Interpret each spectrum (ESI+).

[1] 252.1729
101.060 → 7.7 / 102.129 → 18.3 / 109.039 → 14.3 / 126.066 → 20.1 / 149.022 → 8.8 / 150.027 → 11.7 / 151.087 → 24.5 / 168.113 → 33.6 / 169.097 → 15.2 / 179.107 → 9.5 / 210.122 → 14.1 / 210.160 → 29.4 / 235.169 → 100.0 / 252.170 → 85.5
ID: By mass alone: 102.129 C6H16N+. No confident formula. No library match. Elutes at 14.8 min.

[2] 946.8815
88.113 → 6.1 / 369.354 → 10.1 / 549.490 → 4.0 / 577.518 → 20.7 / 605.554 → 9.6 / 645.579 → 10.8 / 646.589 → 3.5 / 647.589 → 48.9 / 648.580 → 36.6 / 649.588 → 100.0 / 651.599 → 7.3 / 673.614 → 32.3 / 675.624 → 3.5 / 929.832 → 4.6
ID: The ion is C60H116NO6+. A better scan would help confirm this. Elutes at 11.2 min.

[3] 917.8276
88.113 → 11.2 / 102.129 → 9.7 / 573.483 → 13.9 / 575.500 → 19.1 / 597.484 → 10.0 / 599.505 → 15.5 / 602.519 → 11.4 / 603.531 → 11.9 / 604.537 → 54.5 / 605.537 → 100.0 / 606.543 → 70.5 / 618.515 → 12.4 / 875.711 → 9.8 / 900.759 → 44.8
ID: Best ion formula, uncertain: C57H109N2O6+. This ion alone may not settle the call. (p = 0.52). Elutes at 9.9 min.
Peak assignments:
  88.113: C5H14N+
  102.129: C6H16N+
  573.483: C32H65N2O6+
  597.484: C34H65N2O6+
  602.519: C38H68NO4+
  605.537: C38H71NO4+•
  606.543: C38H72NO4+

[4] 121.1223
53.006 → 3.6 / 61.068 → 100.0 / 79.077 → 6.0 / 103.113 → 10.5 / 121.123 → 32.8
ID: Best ion formula, uncertain: C6H17O2+. Much of the strong signal is not assigned to this ion. Elutes at 15.7 min.

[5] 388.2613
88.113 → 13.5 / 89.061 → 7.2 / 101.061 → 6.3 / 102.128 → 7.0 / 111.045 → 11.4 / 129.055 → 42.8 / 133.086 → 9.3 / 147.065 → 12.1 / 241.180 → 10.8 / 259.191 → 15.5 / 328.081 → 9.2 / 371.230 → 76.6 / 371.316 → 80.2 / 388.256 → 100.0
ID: By mass alone: 111.045 C6H7O2+, 102.128 C6H16N+, 89.061 C4H9O2+, 88.113 C5H14N+. No confident formula. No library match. Elutes at 17.7 min.

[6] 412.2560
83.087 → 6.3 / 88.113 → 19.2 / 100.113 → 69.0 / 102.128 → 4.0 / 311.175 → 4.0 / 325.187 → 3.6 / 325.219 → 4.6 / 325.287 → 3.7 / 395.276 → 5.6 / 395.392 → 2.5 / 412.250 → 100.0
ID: By mass alone: 102.128 C6H16N+, 100.113 C6H14N+. No confident formula. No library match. Elutes at 13.1 min.

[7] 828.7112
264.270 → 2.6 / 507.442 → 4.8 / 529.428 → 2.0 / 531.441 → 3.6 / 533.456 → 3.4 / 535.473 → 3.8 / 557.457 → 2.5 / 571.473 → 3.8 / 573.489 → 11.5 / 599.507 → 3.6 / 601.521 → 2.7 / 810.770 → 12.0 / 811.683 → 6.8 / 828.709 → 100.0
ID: Best ion formula, uncertain: C52H94NO6+. (p = 0.87). Elutes at 9.6 min.
Peak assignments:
  264.270: C18H34N+
  507.442: C32H59O4+
  529.428: C34H57O4+
  531.441: C34H59O4+
  533.456: C34H61O4+
  535.473: C34H63O4+
  557.457: C36H61O4+
  571.473: C37H63O4+
  573.489: C37H65O4+
  599.507: C39H67O4+
  601.521: C39H69O4+
  811.683: C52H91O6+ loss of NH3
  828.709: C52H94NO6+ (precursor)

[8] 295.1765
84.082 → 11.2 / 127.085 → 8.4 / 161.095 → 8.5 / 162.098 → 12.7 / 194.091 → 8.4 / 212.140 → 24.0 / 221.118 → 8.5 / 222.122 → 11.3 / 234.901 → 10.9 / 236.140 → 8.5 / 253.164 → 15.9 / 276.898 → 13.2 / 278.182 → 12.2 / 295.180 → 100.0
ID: No confident formula. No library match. Elutes at 13.4 min.

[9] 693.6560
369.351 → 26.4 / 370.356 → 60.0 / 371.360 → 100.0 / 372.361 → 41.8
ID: Best ion formula, uncertain: C48H85O2+. Much of the strong signal is not assigned to this ion. Elutes at 10.5 min.

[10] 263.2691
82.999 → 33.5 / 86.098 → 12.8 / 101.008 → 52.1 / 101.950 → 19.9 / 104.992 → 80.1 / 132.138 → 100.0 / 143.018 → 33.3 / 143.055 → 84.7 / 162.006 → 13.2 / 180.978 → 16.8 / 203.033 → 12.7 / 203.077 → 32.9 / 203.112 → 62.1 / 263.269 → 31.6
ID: Possibly a dimer of the ion at 132.138. By mass alone: 132.138 C7H18NO+. No confident formula. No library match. Elutes at 17.7 min.

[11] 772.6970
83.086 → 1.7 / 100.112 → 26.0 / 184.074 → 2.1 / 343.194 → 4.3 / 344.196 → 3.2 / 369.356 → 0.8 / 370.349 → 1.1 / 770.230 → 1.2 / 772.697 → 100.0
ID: By mass alone: 100.112 C6H14N+, 83.086 C6H11+. No confident formula. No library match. Elutes at 10.5 min.

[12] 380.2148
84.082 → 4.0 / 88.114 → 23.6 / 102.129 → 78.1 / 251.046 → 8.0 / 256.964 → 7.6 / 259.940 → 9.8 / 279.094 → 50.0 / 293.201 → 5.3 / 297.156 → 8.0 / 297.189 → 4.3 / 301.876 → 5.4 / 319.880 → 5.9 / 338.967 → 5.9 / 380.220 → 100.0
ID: By mass alone: 102.129 C6H16N+, 84.082 C5H10N+. No confident formula. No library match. Elutes at 15.4 min.

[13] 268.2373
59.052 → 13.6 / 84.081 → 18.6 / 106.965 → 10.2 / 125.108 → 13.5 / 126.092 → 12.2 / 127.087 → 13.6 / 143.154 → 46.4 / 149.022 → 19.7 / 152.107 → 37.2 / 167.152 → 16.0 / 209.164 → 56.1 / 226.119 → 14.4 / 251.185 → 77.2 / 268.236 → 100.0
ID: Losses from the precursor: C3H9N to 209.164. By mass alone: 143.154 C8H19N2+, 125.108 C7H13N2+, 84.081 C5H10N+. Commonly read as 84.081 (lysine or pipecolate immonium), though other structures fit. No confident formula. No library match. Elutes at 19.3 min.

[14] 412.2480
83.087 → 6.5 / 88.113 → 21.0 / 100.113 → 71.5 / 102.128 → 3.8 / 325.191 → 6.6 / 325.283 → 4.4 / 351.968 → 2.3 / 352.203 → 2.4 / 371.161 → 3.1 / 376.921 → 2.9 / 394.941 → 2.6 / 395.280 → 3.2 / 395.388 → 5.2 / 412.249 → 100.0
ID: By mass alone: 102.128 C6H16N+, 100.113 C6H14N+, 88.113 C5H14N+, 83.087 C6H11+. Ranked ion formulas (unconfirmed): C18H39NO7P+, score 0.11. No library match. Elutes at 13.3 min.

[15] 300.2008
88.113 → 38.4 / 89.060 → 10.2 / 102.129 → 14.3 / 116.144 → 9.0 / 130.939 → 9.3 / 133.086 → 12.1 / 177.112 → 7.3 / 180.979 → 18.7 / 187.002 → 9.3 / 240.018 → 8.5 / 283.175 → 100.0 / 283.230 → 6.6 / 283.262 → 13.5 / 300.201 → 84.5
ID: Best ion formula, uncertain: C12H30NO7+. This spectrum alone may not be enough to confirm it. (p = 0.52). Elutes at 13.7 min.
Peak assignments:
  89.060: C4H9O2+
  133.086: C6H13O3+
  283.175: C12H27O7+ loss of NH3
  300.201: C12H30NO7+ (precursor)

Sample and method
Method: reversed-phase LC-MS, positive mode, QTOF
Run type: pooled QC
Project: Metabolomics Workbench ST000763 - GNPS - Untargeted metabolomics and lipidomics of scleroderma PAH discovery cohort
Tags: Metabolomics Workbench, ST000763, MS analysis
